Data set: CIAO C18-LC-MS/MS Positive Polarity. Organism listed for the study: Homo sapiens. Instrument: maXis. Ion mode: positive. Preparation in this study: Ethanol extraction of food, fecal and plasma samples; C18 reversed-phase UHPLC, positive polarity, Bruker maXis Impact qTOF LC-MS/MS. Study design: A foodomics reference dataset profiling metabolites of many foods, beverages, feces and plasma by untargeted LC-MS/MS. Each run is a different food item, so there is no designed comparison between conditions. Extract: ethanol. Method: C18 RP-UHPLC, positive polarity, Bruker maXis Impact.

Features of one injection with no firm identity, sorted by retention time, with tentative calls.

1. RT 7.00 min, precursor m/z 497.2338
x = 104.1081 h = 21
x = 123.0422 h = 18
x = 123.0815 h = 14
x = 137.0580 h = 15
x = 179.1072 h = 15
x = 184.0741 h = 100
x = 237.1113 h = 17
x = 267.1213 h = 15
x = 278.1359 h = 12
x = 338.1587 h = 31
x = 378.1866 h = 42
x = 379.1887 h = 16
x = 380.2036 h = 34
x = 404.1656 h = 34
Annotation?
Fragments with one fitting formula: 104.1081 C5H14NO+.

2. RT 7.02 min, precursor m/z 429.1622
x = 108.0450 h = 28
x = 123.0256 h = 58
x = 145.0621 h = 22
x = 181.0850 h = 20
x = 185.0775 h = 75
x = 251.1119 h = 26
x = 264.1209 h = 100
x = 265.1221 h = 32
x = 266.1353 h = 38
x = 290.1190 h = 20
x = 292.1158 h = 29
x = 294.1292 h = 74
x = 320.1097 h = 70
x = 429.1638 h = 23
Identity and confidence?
Not annotated.

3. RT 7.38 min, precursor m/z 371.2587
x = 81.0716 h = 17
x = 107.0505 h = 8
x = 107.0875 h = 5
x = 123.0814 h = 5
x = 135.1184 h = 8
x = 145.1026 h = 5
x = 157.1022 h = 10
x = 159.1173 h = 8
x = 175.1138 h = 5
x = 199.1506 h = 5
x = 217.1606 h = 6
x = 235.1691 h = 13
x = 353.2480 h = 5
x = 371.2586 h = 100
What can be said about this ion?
Likely formula C24H34O3 ([M+H]+, ion C24H35O3+).
Structure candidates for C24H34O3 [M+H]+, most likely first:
- CC(CCC(=O)O)C1CCC2C3C(=O)C=C4C=CCCC4(C)C3CCC12C (in silico) 11%
- CC12CCC(O)CC1=CC(=O)C1C2CCC2(C)C1CC(O)C2C1=CCCC1 10%
- CC(CCC(=O)O)C1CCC2C3=CC=C4CC(=O)CCC4(C)C3CCC21C 6%
- not listed 73%
Peak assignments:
- 81.0716 C6H9+
- 107.0505 C7H7O+
- 107.0875 C8H11+
- 135.1184 C10H15+
- 145.1026 C11H13+
- 157.1022 C12H13+
- 159.1173 C12H15+
- 175.1138 C12H15O+
- 199.1506 C15H19+
- 217.1606 C15H21O+
- 353.2480 C24H33O2+
- 371.2586 C24H35O3+ (precursor)

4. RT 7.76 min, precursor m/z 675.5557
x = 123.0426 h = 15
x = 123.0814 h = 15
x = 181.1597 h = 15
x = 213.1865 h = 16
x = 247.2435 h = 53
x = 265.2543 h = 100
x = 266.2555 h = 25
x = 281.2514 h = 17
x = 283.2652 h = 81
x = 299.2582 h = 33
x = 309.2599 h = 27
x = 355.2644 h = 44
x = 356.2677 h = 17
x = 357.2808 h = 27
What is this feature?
Ion formula probably C42H75O6+.
Peak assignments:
- 181.1597 C12H21O+
- 213.1865 C13H25O2+
- 247.2435 C18H31+
- 265.2543 C18H33O+
- 281.2514 C18H33O2+
- 283.2652 C18H35O2+
- 309.2599 C23H33+
- 355.2644 C24H35O2+
- 357.2808 C24H37O2+

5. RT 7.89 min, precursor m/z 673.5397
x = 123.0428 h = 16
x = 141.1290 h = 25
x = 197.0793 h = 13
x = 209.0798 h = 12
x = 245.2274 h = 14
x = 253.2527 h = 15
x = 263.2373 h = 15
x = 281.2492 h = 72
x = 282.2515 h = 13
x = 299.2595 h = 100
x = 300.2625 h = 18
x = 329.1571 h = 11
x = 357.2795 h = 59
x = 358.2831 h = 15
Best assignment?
Likely formula C42H72O6 ([M+H]+, ion C42H73O6+). This scan alone may not settle the call.
Peak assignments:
- 141.1290 C9H17O+
- 245.2274 C18H29+
- 263.2373 C18H31O+
- 281.2492 C18H33O2+
- 299.2595 C18H35O3+
- 357.2795 C24H37O2+

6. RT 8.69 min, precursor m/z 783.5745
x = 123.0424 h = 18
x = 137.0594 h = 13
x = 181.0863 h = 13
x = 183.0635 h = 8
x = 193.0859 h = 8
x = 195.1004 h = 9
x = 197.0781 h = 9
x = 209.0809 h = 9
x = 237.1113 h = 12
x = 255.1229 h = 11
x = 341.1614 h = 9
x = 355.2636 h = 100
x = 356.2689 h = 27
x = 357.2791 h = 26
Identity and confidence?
Likely formula C48H78O8 ([M+H]+, ion C48H79O8+). This scan alone may not settle the call.
Structure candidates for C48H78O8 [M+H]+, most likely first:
- CC(CCC(=O)O)C1CCC2C3C(O)CC4CC(OC(=O)CCC(C)C5CCC6C7C(O)CC8CC(O)CCC8(C)C7CC(O)C56C)CCC4(C)C3CCC12C 31%
- CC(CCC(=O)OC1CCC2(C)C(C1)CC(O)C1C2CC(O)C2(C)C(C(C)CCC(=O)O)CCC12)C1CCC2C3CCC4CC(O)CCC4(C)C3CC(O)C12C 8%
- CC(CCC(=O)OC1CCC2(C)C(C1)CC(O)C1C2CC(O)C2(C)C(C(C)CCC(=O)O)CCC12)C1CCC2C3C(O)CC4CC(O)CCC4(C)C3CCC12C 5%
- not listed 56%
Peak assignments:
- 181.0863 C10H13O3+
- 341.1614 C17H25O7+
- 355.2636 C24H35O2+

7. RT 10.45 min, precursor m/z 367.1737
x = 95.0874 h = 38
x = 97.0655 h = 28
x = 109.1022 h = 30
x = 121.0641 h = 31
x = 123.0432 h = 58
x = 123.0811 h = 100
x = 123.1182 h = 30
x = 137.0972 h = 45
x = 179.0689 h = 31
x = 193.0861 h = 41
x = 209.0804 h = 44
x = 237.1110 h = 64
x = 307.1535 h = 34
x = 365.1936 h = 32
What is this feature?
Likely formula C17H28O7 ([M+Na]+, ion C17H28NaO7+). This scan alone may not settle the call.
Peak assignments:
- 95.0874 C7H11+
- 97.0655 C6H9O+
- 109.1022 C8H13+
- 121.0641 C6H10NaO+
- 123.1182 C9H15+
- 137.0972 C9H13O+
- 179.0689 C8H12NaO3+
- 307.1535 C15H24NaO5+
